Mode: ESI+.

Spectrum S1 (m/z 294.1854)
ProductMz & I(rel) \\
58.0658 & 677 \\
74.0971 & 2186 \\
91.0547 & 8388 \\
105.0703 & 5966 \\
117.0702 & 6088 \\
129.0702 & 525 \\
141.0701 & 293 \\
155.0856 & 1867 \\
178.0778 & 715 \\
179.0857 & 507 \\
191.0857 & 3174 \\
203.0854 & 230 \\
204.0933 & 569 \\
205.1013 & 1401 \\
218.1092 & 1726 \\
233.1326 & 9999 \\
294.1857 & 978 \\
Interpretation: Likely Amitriptylinoxide, C[N+](C)([O-])CCC=C1c2ccccc2CCc2ccccc21 (C20H23NO, [M+H]+). Estimated probability 0.82. RT 3.5 min.
Structure candidates for C20H23NO [M+H]+, most likely first: Amitriptylinoxide, C[N+](C)([O-])CCC=C1c2ccccc2CCc2ccccc21 (82%); not listed (18%)
Assigned peaks: 294.1857: C20H24NO+ precursor; 233.1326: C18H17+ (*CCC=C1c2ccccc2CCc2ccccc21); 218.1092: C17H14+•; 205.1013: C16H13+ (*C=C1c2ccccc2CCc2ccccc21); 191.0857: C15H11+; 179.0857: C14H11+; 155.0856: C12H11+; 129.0702: C10H9+; 117.0702: C9H9+; 105.0703: C8H9+; 91.0547: C7H7+ benzyl/tropylium; 74.0971: C4H12N+; 58.0658: C3H8N+ dimethyliminium

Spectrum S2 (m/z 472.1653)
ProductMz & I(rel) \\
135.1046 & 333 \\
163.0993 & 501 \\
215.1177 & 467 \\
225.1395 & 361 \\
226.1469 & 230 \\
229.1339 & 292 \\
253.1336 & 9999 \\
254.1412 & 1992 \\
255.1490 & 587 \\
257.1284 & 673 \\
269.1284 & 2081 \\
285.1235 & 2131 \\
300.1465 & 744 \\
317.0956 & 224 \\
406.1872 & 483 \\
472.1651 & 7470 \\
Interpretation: Formula candidates: C30H22N3O3+ (94% of fragment height). RT 4.0 min.

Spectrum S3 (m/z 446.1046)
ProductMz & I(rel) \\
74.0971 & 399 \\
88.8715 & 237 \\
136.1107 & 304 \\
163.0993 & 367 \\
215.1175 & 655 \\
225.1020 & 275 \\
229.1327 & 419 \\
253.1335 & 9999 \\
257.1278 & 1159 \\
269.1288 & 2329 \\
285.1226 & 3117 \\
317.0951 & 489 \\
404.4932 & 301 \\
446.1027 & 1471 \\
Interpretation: Not annotated. RT 3.6 min.

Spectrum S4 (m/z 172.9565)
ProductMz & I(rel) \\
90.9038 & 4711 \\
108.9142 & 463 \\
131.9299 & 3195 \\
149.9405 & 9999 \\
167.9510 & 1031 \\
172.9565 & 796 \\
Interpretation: Likely inorganic or metal-containing ion. Estimated probability 0.80. RT 3.8 min.

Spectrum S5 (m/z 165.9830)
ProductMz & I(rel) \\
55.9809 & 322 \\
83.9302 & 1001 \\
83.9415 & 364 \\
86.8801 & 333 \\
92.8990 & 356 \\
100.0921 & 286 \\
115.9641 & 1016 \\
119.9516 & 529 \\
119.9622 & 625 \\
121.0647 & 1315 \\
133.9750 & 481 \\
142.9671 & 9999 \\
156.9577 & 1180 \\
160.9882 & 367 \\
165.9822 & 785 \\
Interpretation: Likely inorganic or metal-containing ion. Estimated probability 0.80. RT 3.5 min.

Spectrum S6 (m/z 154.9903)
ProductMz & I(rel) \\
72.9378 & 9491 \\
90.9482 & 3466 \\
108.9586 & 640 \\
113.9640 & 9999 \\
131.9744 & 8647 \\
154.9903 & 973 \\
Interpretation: Likely inorganic or metal-containing ion. Estimated probability 0.80. RT 3.7 min.

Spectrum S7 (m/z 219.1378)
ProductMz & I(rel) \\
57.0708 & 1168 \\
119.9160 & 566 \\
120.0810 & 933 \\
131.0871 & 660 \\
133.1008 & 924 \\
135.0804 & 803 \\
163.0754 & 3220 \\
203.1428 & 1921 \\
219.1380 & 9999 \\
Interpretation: Precursor loses C4H8 to 163.0754. Small ions: 135.0804 C9H11O+. RT 4.1 min.

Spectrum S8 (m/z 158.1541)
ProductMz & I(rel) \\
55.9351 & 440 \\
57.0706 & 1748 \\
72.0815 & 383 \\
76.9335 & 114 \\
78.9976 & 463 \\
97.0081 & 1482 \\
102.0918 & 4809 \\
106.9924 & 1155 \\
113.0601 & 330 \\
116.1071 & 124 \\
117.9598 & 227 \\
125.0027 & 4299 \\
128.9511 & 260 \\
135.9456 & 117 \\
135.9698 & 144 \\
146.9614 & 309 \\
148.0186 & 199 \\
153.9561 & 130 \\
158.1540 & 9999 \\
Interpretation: Ion C9H20NO+, likely [M+H]+ of C9H19NO; structure open. RT 3.6 min.

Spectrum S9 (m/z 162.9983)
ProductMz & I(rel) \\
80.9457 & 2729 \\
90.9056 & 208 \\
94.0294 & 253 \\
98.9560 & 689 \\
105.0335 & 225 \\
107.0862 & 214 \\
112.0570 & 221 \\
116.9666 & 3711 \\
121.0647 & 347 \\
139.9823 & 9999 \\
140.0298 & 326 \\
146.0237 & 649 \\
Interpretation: Likely inorganic or metal-containing ion. Estimated probability 0.80. RT 4.2 min.

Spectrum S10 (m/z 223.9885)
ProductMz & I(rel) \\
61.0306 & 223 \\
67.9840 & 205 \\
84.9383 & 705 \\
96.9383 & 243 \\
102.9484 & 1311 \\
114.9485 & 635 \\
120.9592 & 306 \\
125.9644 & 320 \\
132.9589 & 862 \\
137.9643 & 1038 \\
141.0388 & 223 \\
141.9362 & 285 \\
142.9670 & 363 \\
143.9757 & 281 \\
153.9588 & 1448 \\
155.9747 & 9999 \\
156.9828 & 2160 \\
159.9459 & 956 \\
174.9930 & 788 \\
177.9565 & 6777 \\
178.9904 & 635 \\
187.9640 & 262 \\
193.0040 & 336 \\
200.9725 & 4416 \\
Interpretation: Likely inorganic or metal-containing ion. Estimated probability 0.80. RT 3.6 min.

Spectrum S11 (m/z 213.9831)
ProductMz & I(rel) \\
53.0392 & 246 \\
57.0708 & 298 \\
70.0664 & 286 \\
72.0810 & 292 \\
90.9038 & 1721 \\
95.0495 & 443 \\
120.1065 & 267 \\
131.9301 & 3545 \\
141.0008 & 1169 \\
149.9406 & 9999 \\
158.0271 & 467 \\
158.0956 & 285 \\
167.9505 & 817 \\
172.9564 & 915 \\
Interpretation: Likely inorganic or metal-containing ion. This scan alone may not settle the call. Estimated probability 0.78. RT 4.0 min.

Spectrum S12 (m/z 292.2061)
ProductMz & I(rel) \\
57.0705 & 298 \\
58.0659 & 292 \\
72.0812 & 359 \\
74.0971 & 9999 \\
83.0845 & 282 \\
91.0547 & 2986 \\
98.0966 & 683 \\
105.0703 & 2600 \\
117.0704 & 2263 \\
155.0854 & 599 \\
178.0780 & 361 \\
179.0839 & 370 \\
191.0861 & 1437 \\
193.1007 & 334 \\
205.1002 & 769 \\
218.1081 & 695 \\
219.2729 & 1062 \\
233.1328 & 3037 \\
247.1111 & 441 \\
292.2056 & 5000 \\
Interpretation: Ion C21H26N+, likely [M+H]+ of C21H25N; structure open. Estimated probability 0.74. RT 3.6 min.
Structure candidates for C21H25N [M+H]+, most likely first: CCN(C)CCC=C1c2ccccc2CCc2ccccc21 (21%); CC(C)NCCC=C1c2ccccc2CCc2ccccc21 (16%); not listed (63%)
Assigned peaks: 292.2056: C21H26N+ precursor; 233.1328: C18H17+; 191.0861: C15H11+; 155.0854: C12H11+; 117.0704: C9H9+; 105.0703: C8H9+; 98.0966: C6H12N+; 91.0547: C7H7+; 74.0971: C4H12N+

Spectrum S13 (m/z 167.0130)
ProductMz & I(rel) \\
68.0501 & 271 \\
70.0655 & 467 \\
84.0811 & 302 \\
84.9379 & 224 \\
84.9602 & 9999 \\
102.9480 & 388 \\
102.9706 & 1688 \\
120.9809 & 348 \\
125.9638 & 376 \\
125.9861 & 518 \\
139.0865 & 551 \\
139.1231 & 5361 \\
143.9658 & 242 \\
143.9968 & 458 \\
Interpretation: Likely inorganic or metal-containing ion. Estimated probability 0.80. RT 4.1 min.

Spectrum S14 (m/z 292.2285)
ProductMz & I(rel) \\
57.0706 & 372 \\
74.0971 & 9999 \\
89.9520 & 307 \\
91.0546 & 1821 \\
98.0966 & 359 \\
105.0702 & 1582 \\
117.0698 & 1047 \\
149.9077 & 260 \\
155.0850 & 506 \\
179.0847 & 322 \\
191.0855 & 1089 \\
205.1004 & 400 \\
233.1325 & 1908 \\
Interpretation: Ion formula probably C18H30NO2+. Estimated probability 0.74. RT 3.6 min.
Assigned peaks: 155.0850: C12H11+; 117.0698: C9H9+; 105.0702: C8H9+; 91.0546: C7H7+; 74.0971: C4H12N+

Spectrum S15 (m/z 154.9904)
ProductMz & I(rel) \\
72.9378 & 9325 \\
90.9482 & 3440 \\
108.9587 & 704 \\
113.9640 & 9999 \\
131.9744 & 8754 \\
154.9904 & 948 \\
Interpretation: Likely inorganic or metal-containing ion. Estimated probability 0.80. RT 4.2 min.

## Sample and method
Sample metadata: run type: pooled QC
Title: ChemProp2-Xenobiotic Metabolism
Repository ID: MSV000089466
